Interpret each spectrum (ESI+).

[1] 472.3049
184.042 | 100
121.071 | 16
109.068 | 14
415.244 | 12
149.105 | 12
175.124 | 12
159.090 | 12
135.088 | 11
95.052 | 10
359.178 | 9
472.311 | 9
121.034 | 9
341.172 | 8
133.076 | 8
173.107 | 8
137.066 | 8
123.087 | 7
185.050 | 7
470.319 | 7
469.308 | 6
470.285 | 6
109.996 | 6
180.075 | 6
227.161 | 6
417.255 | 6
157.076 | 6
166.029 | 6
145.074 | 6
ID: Low-mass fragments fit 173.107 C11H13N2+, 157.076 C10H9N2+. No formula scored well. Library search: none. Retention time: 5.9 min.

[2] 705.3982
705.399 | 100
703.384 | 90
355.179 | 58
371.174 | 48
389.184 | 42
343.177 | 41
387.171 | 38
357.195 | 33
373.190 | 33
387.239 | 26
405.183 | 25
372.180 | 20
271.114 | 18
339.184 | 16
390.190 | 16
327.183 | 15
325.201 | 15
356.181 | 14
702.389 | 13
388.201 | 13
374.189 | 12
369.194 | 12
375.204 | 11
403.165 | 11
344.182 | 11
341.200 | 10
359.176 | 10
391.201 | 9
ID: No formula scored well. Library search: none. Retention time: 6.0 min.

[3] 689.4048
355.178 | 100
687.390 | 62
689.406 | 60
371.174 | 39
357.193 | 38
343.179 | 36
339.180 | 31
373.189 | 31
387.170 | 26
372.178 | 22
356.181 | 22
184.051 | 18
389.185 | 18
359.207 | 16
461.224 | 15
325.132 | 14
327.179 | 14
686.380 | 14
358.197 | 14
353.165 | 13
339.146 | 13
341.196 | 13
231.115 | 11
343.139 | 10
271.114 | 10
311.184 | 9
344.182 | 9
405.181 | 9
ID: Ranked ion formulas (unconfirmed): C34H61N2O10S+ 0.18. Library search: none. Retention time: 7.2 min.

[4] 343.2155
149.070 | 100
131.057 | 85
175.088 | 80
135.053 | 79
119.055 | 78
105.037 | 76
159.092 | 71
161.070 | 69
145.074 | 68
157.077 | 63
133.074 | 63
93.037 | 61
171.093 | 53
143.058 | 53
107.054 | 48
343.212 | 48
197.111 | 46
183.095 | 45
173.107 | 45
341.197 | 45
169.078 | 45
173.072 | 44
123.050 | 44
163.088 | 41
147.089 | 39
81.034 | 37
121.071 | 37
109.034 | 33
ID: Low-mass fragments fit 173.107 C11H13N2+, 81.034 C5H5O+. No formula scored well. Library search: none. Retention time: 7.3 min.

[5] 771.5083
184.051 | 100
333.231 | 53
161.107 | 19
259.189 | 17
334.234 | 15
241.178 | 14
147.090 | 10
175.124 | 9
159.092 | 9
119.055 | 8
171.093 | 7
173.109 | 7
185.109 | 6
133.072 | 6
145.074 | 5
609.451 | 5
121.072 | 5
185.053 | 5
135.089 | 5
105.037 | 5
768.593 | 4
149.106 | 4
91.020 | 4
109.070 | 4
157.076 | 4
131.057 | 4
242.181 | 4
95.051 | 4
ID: Low-mass fragments fit 161.107 C10H13N2+. No formula scored well. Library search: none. Retention time: 8.7 min.

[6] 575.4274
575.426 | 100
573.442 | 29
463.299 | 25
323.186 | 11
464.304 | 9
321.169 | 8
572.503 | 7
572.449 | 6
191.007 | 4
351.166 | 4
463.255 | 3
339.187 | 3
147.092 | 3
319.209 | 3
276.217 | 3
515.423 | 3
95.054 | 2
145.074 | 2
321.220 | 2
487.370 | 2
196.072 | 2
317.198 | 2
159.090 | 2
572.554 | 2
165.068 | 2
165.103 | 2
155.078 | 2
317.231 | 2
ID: Low-mass fragments fit 165.103 C9H13N2O+. No formula scored well. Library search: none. Retention time: 10.4 min.

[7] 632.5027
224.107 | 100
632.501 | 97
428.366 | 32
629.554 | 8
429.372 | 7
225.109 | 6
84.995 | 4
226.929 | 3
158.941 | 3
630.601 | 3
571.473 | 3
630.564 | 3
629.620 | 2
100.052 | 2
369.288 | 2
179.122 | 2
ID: Ranked ion formulas (unconfirmed): C35H71NO6P+ 0.50. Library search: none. Retention time: 12.0 min.

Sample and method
Species: Sarcophyton glaucum
MS platform: maXis
Preparation in this study: Dried coral extracted with dichloromethane-methanol (1:1); reverse phase C18 LC, ESI positive, maXis QTOF; technical replicates and duplicate injections; internal standard added.
This injection: strain: S. glaucum clade D; material: soft coral crude extract; latitude and longitude as deposited: 7.83 N, 134.52 E; extract: dichloromethane-methanol (1:1); method: C18 reverse phase, ESI positive, maXis
Title: Sarcophyton coral samples from Palau
